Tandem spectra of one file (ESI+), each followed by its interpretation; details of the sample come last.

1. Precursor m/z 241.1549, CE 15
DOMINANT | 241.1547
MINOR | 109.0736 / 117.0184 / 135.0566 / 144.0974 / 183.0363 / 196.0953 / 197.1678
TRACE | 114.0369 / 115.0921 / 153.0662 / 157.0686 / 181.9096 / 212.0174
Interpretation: Ion formula probably C12H21N2O3+. The call may need more than this one scan. Retention 1.7 min.

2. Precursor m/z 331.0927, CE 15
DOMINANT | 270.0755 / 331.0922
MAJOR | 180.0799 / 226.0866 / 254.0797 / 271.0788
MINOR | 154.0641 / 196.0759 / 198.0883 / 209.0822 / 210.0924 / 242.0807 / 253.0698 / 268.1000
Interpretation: Tentatively COC(=O)c1c(C)nc(C)c(C(=O)O)c1-c1ccccc1[N+](=O)[O-] or a related isomer (C16H14N2O6, [M+H]+). Estimated probability 0.52. Retention 3.3 min.
Ranked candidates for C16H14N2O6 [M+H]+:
COC(=O)c1c(C)nc(C)c(C(=O)O)c1-c1ccccc1[N+](=O)[O-], p=0.40
something else, p=0.60
Assigned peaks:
331.0922: C16H15N2O6+ (precursor)
270.0755: C15H12NO4+ (loss of CH3NO2)
254.0797: C15H12NO3+ (loss of CH3NO3)
253.0698: C12H13O6+ (loss of C4H2N2)
242.0807: C14H12NO3+ (loss of C2H3NO3)
226.0866: C14H12NO2+ (loss of C2H3NO4)
210.0924: C14H12NO+ (loss of C2H3NO5)
196.0759: C13H10NO+ (loss of C3H5NO5)
180.0799: C13H10N+ (loss of C3H5NO6)
154.0641: C11H8N+ (loss of C5H7NO6)

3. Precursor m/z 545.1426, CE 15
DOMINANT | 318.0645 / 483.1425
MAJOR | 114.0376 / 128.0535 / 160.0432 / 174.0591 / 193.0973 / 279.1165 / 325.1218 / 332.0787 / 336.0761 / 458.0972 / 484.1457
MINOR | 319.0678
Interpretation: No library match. Tentative formulas, best first: C22H29N2O12S+ (score 0.14, explains 97%). Retention 3.3 min.

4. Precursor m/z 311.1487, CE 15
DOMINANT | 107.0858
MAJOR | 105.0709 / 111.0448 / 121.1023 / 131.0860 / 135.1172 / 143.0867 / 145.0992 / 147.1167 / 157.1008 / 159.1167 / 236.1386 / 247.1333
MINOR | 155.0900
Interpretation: C16H23O6+; most likely C16H22O6 as [M+H]+. No structure assigned. Estimated probability 0.86. Retention 4.5 min.
Assigned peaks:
247.1333: C15H19O3+ (loss of CH2O2 + H2O)
159.1167: C12H15+ (loss of C4H8O6)
157.1008: C12H13+ (loss of C4H10O6)
147.1167: C11H15+ (loss of C5H8O6)
143.0867: C11H11+ (loss of C5H12O6)
135.1172: C10H15+ (loss of C6H8O6)
131.0860: C10H11+ (loss of C6H12O6)
121.1023: C9H13+ (loss of C7H10O6)
111.0448: C6H7O2+
107.0858: C8H11+
105.0709: C8H9+

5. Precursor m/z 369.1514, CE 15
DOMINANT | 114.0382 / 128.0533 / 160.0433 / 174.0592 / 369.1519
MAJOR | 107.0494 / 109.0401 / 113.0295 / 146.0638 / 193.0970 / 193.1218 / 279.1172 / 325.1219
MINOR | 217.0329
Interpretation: Ion formula probably C16H26NaO8+. A better scan would help confirm this. Much of the strong signal is not assigned to this ion. Retention 4.8 min.

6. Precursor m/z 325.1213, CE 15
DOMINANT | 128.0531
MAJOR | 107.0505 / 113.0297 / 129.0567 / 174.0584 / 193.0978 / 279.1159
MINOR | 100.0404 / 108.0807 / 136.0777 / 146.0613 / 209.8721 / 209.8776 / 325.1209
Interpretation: Likely CC1(C)SC(CNC(=O)COc2ccccc2)NC1C(=O)O (C15H20N2O4S, [M+H]+). Estimated probability 0.72. Retention 4.8 min.
Ranked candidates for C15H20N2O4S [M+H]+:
CC1(C)SC(CNC(=O)COc2ccccc2)NC1C(=O)O, p=0.72
something else, p=0.28
Assigned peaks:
325.1209: C15H21N2O4S+ (precursor)
279.1159: C14H19N2O2S+ (loss of CH2O2)
193.0978: C10H13N2O2+ (loss of C5H8O2S)
174.0584: C7H12NO2S+ (loss of C8H9NO2)
146.0613: C9H8NO+ (loss of C6H13NO3S)
128.0531: C6H10NS+ (loss of C9H11NO4)
108.0807: C7H10N+
107.0505: C7H7O+
100.0404: C4H6NO2+

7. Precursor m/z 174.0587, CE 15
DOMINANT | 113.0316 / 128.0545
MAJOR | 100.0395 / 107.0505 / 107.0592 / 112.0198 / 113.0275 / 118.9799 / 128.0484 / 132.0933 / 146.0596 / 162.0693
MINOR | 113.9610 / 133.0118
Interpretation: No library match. No formula scored well. Losses from the precursor: CH2O2 to 128.0545. Fragments with one fitting formula: 100.0395 C4H6NO2+. Retention 4.9 min.

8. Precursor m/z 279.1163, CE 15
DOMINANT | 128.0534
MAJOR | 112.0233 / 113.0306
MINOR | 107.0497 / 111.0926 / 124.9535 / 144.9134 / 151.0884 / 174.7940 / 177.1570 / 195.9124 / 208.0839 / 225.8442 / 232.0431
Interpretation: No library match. No formula scored well. Fragments with one fitting formula: 111.0926 C6H11N2+. Retention 5.1 min.

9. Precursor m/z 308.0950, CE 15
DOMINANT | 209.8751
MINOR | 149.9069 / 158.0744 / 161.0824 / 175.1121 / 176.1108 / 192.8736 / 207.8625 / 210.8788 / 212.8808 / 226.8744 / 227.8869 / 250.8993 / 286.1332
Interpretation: The ion is C15H18NO4S+. Another ion of the same compound would help confirm this. Much of the strong signal is not assigned to this ion. Retention 5.3 min.

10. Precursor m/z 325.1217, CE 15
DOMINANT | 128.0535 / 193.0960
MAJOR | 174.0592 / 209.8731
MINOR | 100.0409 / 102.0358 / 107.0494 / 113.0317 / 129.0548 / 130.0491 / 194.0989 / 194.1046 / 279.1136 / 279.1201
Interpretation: Likely CC1(C)SC(CNC(=O)COc2ccccc2)NC1C(=O)O (C15H20N2O4S, [M+H]+). Estimated probability 0.72. Retention 5.3 min.
Ranked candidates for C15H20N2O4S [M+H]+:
CC1(C)SC(CNC(=O)COc2ccccc2)NC1C(=O)O, p=0.72
something else, p=0.28
Assigned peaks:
193.0960: C10H13N2O2+ (loss of C5H8O2S)
174.0592: C7H12NO2S+ (loss of C8H9NO2)
130.0491: C5H8NO3+ (loss of C10H13NOS)
128.0535: C6H10NS+ (loss of C9H11NO4)
107.0494: C7H7O+

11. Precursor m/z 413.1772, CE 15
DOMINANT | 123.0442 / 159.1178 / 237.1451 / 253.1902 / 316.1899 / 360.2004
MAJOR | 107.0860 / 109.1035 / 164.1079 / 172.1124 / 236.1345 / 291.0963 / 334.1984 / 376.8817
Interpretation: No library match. No formula scored well. Losses from the precursor: C6H8O6 to 237.1451. Fragments with one fitting formula: 172.1124 C12H14N+, 159.1178 C12H15+, 107.0860 C8H11+. Retention 6.3 min.

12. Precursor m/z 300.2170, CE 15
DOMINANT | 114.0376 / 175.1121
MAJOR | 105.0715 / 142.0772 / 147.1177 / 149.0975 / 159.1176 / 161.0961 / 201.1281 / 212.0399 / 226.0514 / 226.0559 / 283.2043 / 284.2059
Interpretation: Ion formula probably C16H30NO4+. A better scan would help confirm this. Much of the strong signal is not assigned to this ion. Retention 6.3 min.

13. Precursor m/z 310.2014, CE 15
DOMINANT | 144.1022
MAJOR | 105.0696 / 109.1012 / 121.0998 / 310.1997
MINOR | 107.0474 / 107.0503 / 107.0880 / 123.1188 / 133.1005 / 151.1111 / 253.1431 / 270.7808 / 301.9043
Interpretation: Ion formula probably C17H28NO4+. Estimated probability 0.84. Retention 6.5 min.
Assigned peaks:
310.1997: C17H28NO4+ (precursor)
253.1431: C14H21O4+ (loss of C3H7N)
151.1111: C10H15O+ (loss of C7H13NO3)
144.1022: C7H14NO2+ (loss of C10H14O2)
133.1005: C10H13+ (loss of C7H15NO4)
109.1012: C8H13+
107.0503: C7H7O+
105.0696: C8H9+

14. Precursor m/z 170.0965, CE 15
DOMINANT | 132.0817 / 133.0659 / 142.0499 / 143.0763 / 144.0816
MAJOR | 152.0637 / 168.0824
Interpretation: The ion is C12H12N+. A better scan would help confirm this. Much of the strong signal is not assigned to this ion. Retention 9.3 min.

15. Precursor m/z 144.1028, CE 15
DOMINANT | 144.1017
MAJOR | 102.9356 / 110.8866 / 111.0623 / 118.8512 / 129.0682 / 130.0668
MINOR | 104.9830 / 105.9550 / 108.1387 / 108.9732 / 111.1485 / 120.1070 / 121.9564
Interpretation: Ion formula probably C7H14NO2+. A better scan would help confirm this. Much of the strong signal is not assigned to this ion. Retention 9.5 min.

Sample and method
Mass spectrometer: Waters SYNAPT G2-S
